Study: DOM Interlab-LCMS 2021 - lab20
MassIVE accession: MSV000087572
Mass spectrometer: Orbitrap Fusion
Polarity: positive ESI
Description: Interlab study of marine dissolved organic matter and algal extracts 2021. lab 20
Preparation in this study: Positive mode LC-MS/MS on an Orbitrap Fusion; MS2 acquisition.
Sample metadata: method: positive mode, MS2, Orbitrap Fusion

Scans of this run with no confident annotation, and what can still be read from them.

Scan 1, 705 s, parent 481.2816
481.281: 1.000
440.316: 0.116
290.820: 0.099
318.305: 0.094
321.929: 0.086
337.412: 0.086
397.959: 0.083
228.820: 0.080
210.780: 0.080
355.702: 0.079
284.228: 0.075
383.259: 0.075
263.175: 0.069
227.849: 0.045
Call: Ion formula probably C28H43NaO3P+. Another ion of the same compound would help confirm this.

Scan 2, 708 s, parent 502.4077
231.157: 1.000 (C12H23O4+)
245.172: 0.954 (C13H25O4+)
301.235: 0.663 (C17H33O4+)
217.141: 0.520 (C11H21O4+)
287.219: 0.512 (C16H31O4+)
471.364: 0.495 (C27H51O6+ (CH5N lost))
259.188: 0.463 (C14H27O4+)
273.204: 0.375 (C15H29O4+)
135.115: 0.289 (C10H15+)
153.126: 0.268 (C10H17O+)
203.126: 0.260 (C10H19O4+)
149.131: 0.247 (C11H17+)
393.333: 0.236 (C25H45O3+)
485.344: 0.225
167.141: 0.216 (C11H19O+)
361.307: 0.213
421.327: 0.197 (C26H45O4+ (C2H11NO2 lost))
205.193: 0.175 (C15H25+)
425.360: 0.165
223.204: 0.163 (C15H27O+)
139.111: 0.161 (C9H15O+)
485.380: 0.156 (C28H53O6+ (NH3 lost))
Call: C28H56NO6+; most likely C28H52O6 as [M+NH4]+. No structure assigned.

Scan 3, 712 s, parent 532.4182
497.380: 1.000 (C29H53O6+ (H2O + NH3 lost))
313.271: 0.995 (C19H37O3+)
259.152: 0.493 (C13H23O5+)
203.126: 0.171 (C10H19O4+)
227.126: 0.126 (C12H19O4+)
125.095: 0.112 (C8H13O+)
189.110: 0.085 (C9H17O4+)
241.178: 0.043 (C14H25O3+)
171.100: 0.037
239.234: 0.037
153.090: 0.030
135.079: 0.029
483.364: 0.025
157.121: 0.021
375.169: 0.021
151.095: 0.020
257.245: 0.018
185.116: 0.016
431.231: 0.010
Call: C29H58NO7+; most likely C29H54O7 as [M+NH4]+. No structure assigned. Class: Glycerolipids.
Ranked candidates for C29H54O7 [M+NH4]+: CCCCCCCCCCCCCCCC(=O)OCC(CO)OC(=O)CCCCCCCC(=O)OC (in silico) 0.05; CCCCCCCCCCCCCCCC(=O)OC(CO)COC(=O)CCCCCCCC(=O)OC (in silico) 0.05; other 0.90
